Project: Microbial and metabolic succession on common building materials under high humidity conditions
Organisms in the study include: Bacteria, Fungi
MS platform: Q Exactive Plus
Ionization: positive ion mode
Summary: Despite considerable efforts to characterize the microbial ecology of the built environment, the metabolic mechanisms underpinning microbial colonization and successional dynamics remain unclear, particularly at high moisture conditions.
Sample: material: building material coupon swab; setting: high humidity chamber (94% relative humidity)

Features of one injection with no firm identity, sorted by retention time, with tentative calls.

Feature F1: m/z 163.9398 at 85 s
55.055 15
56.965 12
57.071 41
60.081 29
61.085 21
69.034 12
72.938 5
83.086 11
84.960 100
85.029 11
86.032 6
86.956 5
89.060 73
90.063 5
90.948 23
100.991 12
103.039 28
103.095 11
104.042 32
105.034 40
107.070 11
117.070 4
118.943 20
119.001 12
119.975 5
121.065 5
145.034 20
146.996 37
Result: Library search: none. No confident formula.

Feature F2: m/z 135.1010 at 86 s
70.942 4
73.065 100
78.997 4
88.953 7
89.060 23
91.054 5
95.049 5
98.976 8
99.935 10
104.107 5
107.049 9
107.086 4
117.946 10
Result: [M+H]+ of C6H14O3, probably 2-(2-Ethoxyethoxy)ethanol, CCOCCOCCO. Likely class: Organooxygen compounds. This scan alone may not settle the call.
Peaks:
  89.060 = C4H9O2+ (C2H6O lost)
  73.065 = C4H9O+ from *CCOCC
Possible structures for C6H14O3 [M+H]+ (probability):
  2-(2-Ethoxyethoxy)ethanol, CCOCCOCCO (0.74)
  none of these (0.26)

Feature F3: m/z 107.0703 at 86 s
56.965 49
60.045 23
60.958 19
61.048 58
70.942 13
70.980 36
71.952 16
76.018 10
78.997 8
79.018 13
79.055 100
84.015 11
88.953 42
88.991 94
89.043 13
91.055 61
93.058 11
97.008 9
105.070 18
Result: The ion is C4H11O3+. This scan alone may not settle the call. Much of the strong signal is not assigned to this ion.
